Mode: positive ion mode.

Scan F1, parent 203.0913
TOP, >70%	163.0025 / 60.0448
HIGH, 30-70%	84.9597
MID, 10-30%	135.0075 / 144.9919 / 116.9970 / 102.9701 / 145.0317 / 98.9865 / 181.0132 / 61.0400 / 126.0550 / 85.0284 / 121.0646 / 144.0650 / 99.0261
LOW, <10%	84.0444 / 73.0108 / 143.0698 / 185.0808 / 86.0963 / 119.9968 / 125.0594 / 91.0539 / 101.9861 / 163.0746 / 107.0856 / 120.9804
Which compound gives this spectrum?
Composition C9H15O5+; not identified further. A better scan would help confirm this. Much of the strong signal is not assigned to this ion. Eluted at 1.7 min.

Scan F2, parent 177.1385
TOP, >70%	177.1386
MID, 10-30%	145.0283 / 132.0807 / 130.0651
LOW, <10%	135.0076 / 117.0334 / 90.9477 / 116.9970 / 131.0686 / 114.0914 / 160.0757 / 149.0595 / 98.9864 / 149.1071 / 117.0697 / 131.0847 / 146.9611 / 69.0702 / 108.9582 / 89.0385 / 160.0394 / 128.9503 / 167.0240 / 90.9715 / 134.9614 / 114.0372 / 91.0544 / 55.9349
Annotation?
C11H17N2+; most likely C11H16N2 as [M+H]+. No structure assigned. Eluted at 2.0 min.

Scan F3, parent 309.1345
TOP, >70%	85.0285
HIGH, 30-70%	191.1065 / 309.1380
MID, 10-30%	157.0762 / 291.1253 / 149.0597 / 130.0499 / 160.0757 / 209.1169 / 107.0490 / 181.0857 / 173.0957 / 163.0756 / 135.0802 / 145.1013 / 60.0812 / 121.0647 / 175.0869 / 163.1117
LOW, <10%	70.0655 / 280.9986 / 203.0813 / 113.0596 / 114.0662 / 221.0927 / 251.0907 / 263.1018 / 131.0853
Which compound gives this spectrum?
Neutral losses: H2O to 291.1253. Ranked ion formulas (unconfirmed): C17H17N4O2+, score 0.57. Top candidate: [M+H]+ of C17H16N4O2. Assuming C17H17N4O2+: main product ions: 203.0813 C11H11N2O2+, 175.0869 C10H11N2O+, 173.0957 C12H13O+, 163.0756 C10H11O2+, 160.0757 C10H10NO+, 157.0762 C10H9N2+, 149.0597 C9H9O2+, 145.1013 C11H13+, 135.0802 C9H11O+, 131.0853 C10H11+, 121.0647 C8H9O+, 114.0662 C4H8N3O+, 113.0596 C6H9O2+, 107.0490 C7H7O+, 85.0285 C4H5O2+, 70.0655 C4H8N+, 60.0812 C3H10N+. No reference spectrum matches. Eluted at 2.1 min.

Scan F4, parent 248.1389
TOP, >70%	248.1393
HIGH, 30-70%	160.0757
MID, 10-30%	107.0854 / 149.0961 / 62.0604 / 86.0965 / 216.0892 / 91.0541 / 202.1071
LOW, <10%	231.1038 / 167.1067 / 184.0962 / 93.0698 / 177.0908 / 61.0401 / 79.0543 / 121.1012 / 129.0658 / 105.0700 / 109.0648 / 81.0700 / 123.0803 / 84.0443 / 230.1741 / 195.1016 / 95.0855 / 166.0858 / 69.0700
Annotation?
Tentative composition C13H18N3O2+. Eluted at 2.2 min.
Annotated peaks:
62.0604 = C2H8NO+ loss of C11H10N2O
69.0700 = C5H9+ loss of C8H9N3O2
79.0543 = C6H7+ loss of C7H11N3O2
81.0700 = C6H9+ loss of C7H9N3O2
84.0443 = C4H6NO+ loss of C9H12N2O
86.0965 = C5H12N+ loss of C8H6N2O2
91.0541 = C7H7+ loss of C6H11N3O2
93.0698 = C7H9+ loss of C6H9N3O2
95.0855 = C7H11+ loss of C6H7N3O2
105.0700 = C8H9+ loss of C5H9N3O2
107.0854 = C8H11+ loss of C5H7N3O2
109.0648 = C7H9O+ loss of C6H9N3O
121.1012 = C9H13+ loss of C4H5N3O2
123.0803 = C8H11O+ loss of C5H7N3O
129.0658 = C5H9N2O2+ loss of C8H9N
149.0961 = C10H13O+ loss of C3H5N3O
160.0757 = C10H10NO+ loss of C3H8N2O
166.0858 = C9H12NO2+ loss of C4H6N2
167.1067 = C10H15O2+ loss of C3H3N3
177.0908 = C11H13O2+ loss of C2H5N3
216.0892 = C12H12N2O2+•
248.1393 = C13H18N3O2+ (precursor)

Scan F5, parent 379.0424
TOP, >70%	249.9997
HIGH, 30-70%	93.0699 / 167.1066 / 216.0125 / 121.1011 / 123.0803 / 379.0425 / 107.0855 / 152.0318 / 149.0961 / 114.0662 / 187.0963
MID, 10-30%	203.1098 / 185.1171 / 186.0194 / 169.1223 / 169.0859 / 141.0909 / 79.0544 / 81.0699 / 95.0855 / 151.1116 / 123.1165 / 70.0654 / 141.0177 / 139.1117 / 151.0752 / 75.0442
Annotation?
C11H20N2NaO5S3+; most likely C11H20N2O5S3 as [M+Na]+. No structure assigned. Likely class: Carboxylic acids and derivatives. This ion alone may not settle the call. Eluted at 2.4 min.
Annotated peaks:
70.0654 = C4H8N+
75.0442 = C3H7O2+
79.0544 = C6H7+
81.0699 = C6H9+
93.0699 = C7H9+
95.0855 = C7H11+
107.0855 = C8H11+
121.1011 = C9H13+
123.0803 = C8H11O+
123.1165 = C9H15+
139.1117 = C9H15O+
141.0177 = C6H5O4+
141.0909 = C8H13O2+
149.0961 = C10H13O+
151.0752 = C9H11O2+
151.1116 = C10H15O+
152.0318 = C5H7NNaO3+
167.1066 = C10H15O2+
169.0859 = C9H13O3+
169.1223 = C10H17O2+
185.1171 = C10H17O3+ loss of CH3N2NaO2S3
187.0963 = C9H15O4+ loss of C2H5N2NaOS3
203.1098 = C10H19O2S+ loss of CHN2NaO3S2
216.0125 = C6H11NNaO2S2+ loss of C5H9NO3S
249.9997 = C6H13NNaO2S3+ loss of C5H7NO3
379.0425 = C11H20N2NaO5S3+ (precursor)

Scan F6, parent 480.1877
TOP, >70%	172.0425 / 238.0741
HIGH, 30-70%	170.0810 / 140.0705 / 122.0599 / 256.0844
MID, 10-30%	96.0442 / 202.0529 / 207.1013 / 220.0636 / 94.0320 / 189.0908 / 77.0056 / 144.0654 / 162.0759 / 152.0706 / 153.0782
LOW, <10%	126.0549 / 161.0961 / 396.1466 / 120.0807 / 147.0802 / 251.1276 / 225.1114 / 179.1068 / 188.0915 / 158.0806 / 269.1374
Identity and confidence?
Small ions: 170.0810 C8H12NO3+, 152.0706 C8H10NO2+, 144.0654 C6H10NO3+, 140.0705 C7H10NO2+, 126.0549 C6H8NO2+, 122.0599 C7H8NO+, 120.0807 C8H10N+, 96.0442 C5H6NO+. Formula: undetermined. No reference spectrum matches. Eluted at 2.5 min.

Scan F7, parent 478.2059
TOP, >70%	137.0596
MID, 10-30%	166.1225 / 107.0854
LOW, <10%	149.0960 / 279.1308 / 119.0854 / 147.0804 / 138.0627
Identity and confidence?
Ranked ion formulas (unconfirmed): C24H32NO9+, score 0.82. Top candidate: [M+NH4]+ of C24H28O9. Assuming C24H32NO9+: fragments: 166.1225 C10H16NO+, 149.0960 C10H13O+, 137.0596 C8H9O2+, 119.0854 C9H11+, 107.0854 C8H11+. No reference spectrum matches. Eluted at 2.6 min.

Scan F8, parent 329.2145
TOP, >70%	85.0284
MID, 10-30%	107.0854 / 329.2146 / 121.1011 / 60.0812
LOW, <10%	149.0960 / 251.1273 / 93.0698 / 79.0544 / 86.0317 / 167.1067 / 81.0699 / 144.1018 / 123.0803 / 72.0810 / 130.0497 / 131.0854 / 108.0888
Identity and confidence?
Tentative composition C17H30NO5+. Likely class: Fatty Acyls. What was isolated is the M+1 isotope of that ion. Eluted at 2.6 min.

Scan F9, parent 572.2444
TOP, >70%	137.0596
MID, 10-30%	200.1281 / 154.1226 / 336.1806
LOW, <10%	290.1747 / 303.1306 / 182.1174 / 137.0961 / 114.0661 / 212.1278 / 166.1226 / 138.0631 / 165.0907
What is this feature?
Small ions: 154.1226 C9H16NO+, 137.0961 C9H13O+, 114.0661 C4H8N3O+. Formula: undetermined. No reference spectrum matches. Eluted at 3.3 min.

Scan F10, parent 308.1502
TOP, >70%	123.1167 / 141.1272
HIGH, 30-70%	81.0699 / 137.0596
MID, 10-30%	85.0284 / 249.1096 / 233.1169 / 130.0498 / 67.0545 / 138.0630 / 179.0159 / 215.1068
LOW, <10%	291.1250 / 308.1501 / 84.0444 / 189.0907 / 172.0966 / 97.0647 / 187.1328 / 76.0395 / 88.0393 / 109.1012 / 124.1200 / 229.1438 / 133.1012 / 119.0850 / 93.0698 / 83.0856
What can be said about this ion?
C13H26NO5S+; most likely C13H25NO5S as [M+H]+. No structure assigned. Eluted at 3.3 min.
Annotated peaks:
67.0545 = C5H7+
76.0395 = C2H6NO2+
81.0699 = C6H9+
84.0444 = C4H6NO+
85.0284 = C4H5O2+
88.0393 = C3H6NO2+
97.0647 = C6H9O+
109.1012 = C8H13+ loss of C5H13NO5S
123.1167 = C9H15+ loss of C4H11NO5S
130.0498 = C5H8NO3+ loss of C8H18O2S
137.0596 = C8H9O2+ loss of C5H17NO3S
141.1272 = C9H17O+ loss of C4H9NO4S
172.0966 = C8H14NO3+ loss of C5H12O2S
187.1328 = C10H19O3+ loss of C3H7NO2S
189.0907 = C12H13O2+ loss of CH13NO3S
229.1438 = C12H21O4+ loss of CH5NOS
291.1250 = C13H23O5S+ loss of NH3
308.1501 = C13H26NO5S+ (precursor)

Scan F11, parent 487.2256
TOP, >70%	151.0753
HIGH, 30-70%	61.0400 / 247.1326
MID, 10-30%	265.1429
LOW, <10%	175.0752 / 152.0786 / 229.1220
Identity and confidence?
Ranked ion formulas (unconfirmed): C26H35N2O5S+, score 0.52. Assuming C26H35N2O5S+: main product ions: 265.1429 C15H21O4+, 247.1326 C15H19O3+, 175.0752 C11H11O2+, 151.0753 C9H11O2+. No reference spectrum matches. Eluted at 3.4 min.

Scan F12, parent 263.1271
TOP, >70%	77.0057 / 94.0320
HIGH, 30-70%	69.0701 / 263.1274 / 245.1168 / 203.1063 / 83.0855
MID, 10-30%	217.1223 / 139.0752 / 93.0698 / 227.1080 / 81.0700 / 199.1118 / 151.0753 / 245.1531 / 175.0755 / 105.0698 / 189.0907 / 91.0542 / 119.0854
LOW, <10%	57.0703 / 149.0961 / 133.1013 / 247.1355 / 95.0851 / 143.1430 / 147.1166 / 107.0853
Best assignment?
Composition C15H19O4+; not identified further. Eluted at 3.4 min.
Annotated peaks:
57.0703 = C4H9+
69.0701 = C5H9+ loss of C10H10O4
81.0700 = C6H9+ loss of C9H10O4
83.0855 = C6H11+ loss of C9H8O4
91.0542 = C7H7+ loss of C8H12O4
93.0698 = C7H9+ loss of C8H10O4
95.0851 = C7H11+ loss of C8H8O4
105.0698 = C8H9+ loss of C7H10O4
107.0853 = C8H11+ loss of C7H8O4
119.0854 = C9H11+ loss of C6H8O4
133.1013 = C10H13+ loss of C5H6O4
139.0752 = C8H11O2+ loss of C7H8O2
147.1166 = C11H15+ loss of C4H4O4
149.0961 = C10H13O+ loss of C5H6O3
151.0753 = C9H11O2+ loss of C6H8O2
175.0755 = C11H11O2+ loss of C4H8O2
189.0907 = C12H13O2+ loss of C3H6O2
199.1118 = C14H15O+ loss of CH2O2 + H2O
203.1063 = C13H15O2+ loss of C2H4O2
217.1223 = C14H17O2+ loss of CH2O2
245.1168 = C15H17O3+ loss of H2O
263.1274 = C15H19O4+ (precursor)

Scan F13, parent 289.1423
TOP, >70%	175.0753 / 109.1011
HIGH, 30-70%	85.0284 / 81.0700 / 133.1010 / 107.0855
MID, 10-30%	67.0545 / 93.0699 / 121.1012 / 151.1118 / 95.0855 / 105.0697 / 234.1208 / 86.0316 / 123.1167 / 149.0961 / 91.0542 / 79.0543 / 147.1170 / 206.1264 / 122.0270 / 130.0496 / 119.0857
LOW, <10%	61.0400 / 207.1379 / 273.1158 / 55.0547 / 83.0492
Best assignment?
Tentative composition C17H21O4+. Eluted at 3.5 min.
Annotated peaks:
55.0547 = C4H7+
67.0545 = C5H7+
79.0543 = C6H7+
81.0700 = C6H9+
83.0492 = C5H7O+
85.0284 = C4H5O2+
91.0542 = C7H7+ loss of C10H14O4
93.0699 = C7H9+ loss of C10H12O4
95.0855 = C7H11+ loss of C10H10O4
105.0697 = C8H9+ loss of C9H12O4
107.0855 = C8H11+ loss of C9H10O4
109.1011 = C8H13+ loss of C9H8O4
119.0857 = C9H11+ loss of C8H10O4
121.1012 = C9H13+ loss of C8H8O4
123.1167 = C9H15+ loss of C8H6O4
133.1010 = C10H13+ loss of C7H8O4
147.1170 = C11H15+ loss of C6H6O4
149.0961 = C10H13O+ loss of C7H8O3
151.1118 = C10H15O+ loss of C7H6O3
175.0753 = C11H11O2+ loss of C6H10O2
207.1379 = C13H19O2+ loss of C4H2O2

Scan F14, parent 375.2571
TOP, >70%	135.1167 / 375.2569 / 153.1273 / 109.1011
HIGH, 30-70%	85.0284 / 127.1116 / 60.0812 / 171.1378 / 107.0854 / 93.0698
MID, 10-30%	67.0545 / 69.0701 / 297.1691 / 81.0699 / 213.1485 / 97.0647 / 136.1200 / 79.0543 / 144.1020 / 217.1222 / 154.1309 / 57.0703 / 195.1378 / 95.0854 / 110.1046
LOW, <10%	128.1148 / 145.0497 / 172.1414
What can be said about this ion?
C19H36NO6+; most likely C19H35NO6 as [M+H]+. No structure assigned. What was isolated is the M+1 isotope of that ion. Eluted at 3.5 min.

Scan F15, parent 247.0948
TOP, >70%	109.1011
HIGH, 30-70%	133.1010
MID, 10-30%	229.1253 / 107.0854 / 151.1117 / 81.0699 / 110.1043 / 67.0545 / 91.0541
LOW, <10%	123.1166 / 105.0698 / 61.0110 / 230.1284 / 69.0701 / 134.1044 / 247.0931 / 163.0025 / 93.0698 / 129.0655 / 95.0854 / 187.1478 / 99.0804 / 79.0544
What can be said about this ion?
Small ions: 151.1117 C10H15O+, 133.1010 C10H13+, 123.1166 C9H15+, 109.1011 C8H13+, 107.0854 C8H11+, 105.0698 C8H9+, 91.0541 C7H7+, 81.0699 C6H9+, 69.0701 C5H9+, 67.0545 C5H7+. Formula: undetermined. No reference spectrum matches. Eluted at 3.7 min.

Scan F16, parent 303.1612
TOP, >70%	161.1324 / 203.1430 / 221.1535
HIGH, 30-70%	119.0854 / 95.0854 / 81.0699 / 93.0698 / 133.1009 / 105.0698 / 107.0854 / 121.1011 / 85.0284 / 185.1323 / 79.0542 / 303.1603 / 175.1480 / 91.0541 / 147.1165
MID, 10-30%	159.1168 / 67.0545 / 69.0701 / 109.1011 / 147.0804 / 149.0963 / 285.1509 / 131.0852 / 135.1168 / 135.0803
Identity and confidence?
Neutral losses: H2O to 285.1509. Ranked ion formulas (unconfirmed): C15H27O4S+, score 0.84. Top candidate: [M+H]+ of C15H26O4S. Assuming C15H27O4S+: main product ions: 285.1509 C15H25O3S+, 221.1535 C14H21O2+, 203.1430 C14H19O+, 185.1323 C14H17+, 175.1480 C13H19+, 161.1324 C12H17+, 159.1168 C12H15+, 149.0963 C10H13O+, 147.1165 C11H15+, 147.0804 C10H11O+, 135.1168 C10H15+, 135.0803 C9H11O+, 133.1009 C10H13+, 131.0852 C10H11+, 121.1011 C9H13+, 119.0854 C9H11+, 109.1011 C8H13+, 107.0854 C8H11+, 105.0698 C8H9+, 95.0854 C7H11+, 93.0698 C7H9+, 91.0541 C7H7+, 85.0284 C4H5O2+, 81.0699 C6H9+, 79.0542 C6H7+, 69.0701 C5H9+, 67.0545 C5H7+. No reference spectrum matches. Eluted at 3.8 min.

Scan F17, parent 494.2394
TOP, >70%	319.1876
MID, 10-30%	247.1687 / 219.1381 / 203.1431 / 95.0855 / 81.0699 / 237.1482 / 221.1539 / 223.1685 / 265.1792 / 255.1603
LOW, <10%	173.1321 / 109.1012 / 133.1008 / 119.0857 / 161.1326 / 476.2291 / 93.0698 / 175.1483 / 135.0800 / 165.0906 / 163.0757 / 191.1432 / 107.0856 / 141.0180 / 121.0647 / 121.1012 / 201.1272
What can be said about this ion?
Small ions: 173.1321 C13H17+, 161.1326 C12H17+, 133.1008 C10H13+, 121.1012 C9H13+, 121.0647 C8H9O+, 119.0857 C9H11+, 109.1012 C8H13+, 107.0856 C8H11+, 95.0855 C7H11+, 93.0698 C7H9+, 81.0699 C6H9+. Formula: undetermined. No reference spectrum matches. Eluted at 3.8 min.

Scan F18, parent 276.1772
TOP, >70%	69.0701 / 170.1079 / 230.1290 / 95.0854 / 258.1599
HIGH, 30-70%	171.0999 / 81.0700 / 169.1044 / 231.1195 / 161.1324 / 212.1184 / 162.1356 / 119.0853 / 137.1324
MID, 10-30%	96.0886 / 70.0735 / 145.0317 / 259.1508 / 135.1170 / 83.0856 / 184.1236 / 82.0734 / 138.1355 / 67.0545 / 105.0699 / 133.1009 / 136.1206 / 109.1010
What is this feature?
Neutral losses: NH3 to 259.1508, C2H7N to 231.1195. Small ions: 161.1324 C12H17+, 137.1324 C10H17+, 135.1170 C10H15+, 133.1009 C10H13+, 119.0853 C9H11+, 109.1010 C8H13+, 105.0699 C8H9+, 95.0854 C7H11+, 83.0856 C6H11+, 81.0700 C6H9+, 69.0701 C5H9+, 67.0545 C5H7+. Formula: undetermined. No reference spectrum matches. Eluted at 4.5 min.

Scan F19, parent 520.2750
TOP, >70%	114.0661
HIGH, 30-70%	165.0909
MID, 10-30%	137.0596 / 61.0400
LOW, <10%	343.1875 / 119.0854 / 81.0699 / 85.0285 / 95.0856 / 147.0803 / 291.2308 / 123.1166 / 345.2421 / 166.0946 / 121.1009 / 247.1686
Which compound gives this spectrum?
Small ions: 119.0854 C9H11+, 114.0661 C4H8N3O+. Formula: undetermined. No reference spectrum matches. Eluted at 4.6 min.

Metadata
Species: Homo sapiens
Instrument: Q Exactive
Run details: clinical group: type 1 diabetes, overweight; method: C18 RP-UHPLC, positive mode, Q Exactive; material: urine
Data set: IIN - Seed Urine Data
